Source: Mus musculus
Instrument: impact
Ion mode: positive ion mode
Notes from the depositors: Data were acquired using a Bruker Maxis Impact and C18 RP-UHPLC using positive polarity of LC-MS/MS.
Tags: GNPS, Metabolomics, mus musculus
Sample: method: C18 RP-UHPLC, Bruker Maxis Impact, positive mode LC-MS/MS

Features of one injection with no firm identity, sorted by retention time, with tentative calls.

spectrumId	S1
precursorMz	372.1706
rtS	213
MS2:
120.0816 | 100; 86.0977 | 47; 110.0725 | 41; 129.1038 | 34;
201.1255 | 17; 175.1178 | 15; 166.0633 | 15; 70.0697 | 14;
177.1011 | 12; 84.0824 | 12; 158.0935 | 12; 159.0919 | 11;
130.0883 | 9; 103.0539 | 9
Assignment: Fragments with one fitting formula: 159.0919 C10H11N2+.

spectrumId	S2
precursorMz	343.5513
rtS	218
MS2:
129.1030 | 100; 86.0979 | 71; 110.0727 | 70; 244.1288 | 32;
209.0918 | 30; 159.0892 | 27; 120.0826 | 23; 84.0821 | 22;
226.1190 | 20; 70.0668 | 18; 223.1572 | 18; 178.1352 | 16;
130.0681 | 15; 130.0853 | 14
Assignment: No confident match or formula.

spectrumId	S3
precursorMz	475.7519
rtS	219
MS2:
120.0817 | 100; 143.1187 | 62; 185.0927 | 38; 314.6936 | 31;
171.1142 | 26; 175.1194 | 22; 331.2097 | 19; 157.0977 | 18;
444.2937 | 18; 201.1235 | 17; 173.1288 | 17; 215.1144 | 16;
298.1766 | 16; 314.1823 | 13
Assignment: Fragments with one fitting formula: 157.0977 C7H13N2O2+, 143.1187 C7H15N2O+.

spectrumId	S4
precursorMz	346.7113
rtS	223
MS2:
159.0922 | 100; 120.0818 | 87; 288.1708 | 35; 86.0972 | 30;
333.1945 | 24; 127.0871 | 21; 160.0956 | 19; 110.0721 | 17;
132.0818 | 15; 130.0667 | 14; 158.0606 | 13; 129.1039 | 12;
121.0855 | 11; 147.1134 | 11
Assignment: Fragments with one fitting formula: 132.0818 C9H10N+, 127.0871 C6H11N2O+, 86.0972 C5H12N+. Often a marker: 86.0972 (leucine or isoleucine immonium); isomers are possible.

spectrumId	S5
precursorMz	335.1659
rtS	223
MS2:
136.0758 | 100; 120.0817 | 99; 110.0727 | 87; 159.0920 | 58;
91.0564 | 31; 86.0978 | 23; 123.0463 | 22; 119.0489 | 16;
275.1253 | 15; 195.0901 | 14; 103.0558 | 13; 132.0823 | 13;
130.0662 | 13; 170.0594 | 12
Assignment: Fragments with one fitting formula: 130.0662 C9H8N+.

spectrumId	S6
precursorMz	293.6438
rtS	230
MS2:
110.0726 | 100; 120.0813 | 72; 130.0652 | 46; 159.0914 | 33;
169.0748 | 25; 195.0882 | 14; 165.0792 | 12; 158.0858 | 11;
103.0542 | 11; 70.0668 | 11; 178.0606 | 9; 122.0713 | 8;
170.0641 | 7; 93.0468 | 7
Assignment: No confident match or formula.

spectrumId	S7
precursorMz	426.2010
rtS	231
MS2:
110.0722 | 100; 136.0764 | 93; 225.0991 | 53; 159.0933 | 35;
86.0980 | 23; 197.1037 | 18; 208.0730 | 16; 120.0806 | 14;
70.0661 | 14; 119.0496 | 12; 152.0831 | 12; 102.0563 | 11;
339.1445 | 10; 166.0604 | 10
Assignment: Fragments with one fitting formula: 70.0661 C4H8N+.

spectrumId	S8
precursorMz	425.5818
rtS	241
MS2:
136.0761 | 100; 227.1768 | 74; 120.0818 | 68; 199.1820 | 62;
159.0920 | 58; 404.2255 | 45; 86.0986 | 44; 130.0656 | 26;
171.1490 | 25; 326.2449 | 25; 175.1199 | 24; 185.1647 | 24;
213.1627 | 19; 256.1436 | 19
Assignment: Fragments with one fitting formula: 159.0920 C10H11N2+, 130.0656 C9H8N+. Often a marker: 159.0920 (tryptophan immonium), 130.0656 (indole methylene); isomers are possible.

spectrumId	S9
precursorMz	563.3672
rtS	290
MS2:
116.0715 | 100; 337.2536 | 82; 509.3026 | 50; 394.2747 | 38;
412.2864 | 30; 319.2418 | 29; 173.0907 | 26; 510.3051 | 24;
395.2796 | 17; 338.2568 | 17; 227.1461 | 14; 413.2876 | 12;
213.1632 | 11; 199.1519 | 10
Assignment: Fragments with one fitting formula: 116.0715 C5H10NO2+.

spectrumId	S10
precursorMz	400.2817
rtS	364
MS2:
133.0622 | 100 (C4H9N2O3+); 211.2065 | 29 (C14H27O+); 173.0562 | 27 (C6H9N2O4+); 87.0552 | 18 (C3H7N2O+);
127.0506 | 12 (C5H7N2O2+); 109.1028 | 10; 95.0847 | 10; 240.2323 | 9;
189.1637 | 9; 215.1792 | 9; 107.0860 | 8 (C8H11+); 201.1652 | 7 (C15H21+);
116.0340 | 7 (C4H6NO3+); 135.1161 | 6
Assignment: Tentatively CCCCCCCCCCCCCC(=O)NCC(=O)NC(CC(N)=O)C(=O)O or a related isomer (C20H37N3O5, [M+H]+). Class: Carboxylic acids and derivatives. (p = 0.65).
Structure candidates for C20H37N3O5 [M+H]+, most likely first: CCCCCCCCCCCCCC(=O)NCC(=O)NC(CC(N)=O)C(=O)O 0.65; other 0.35
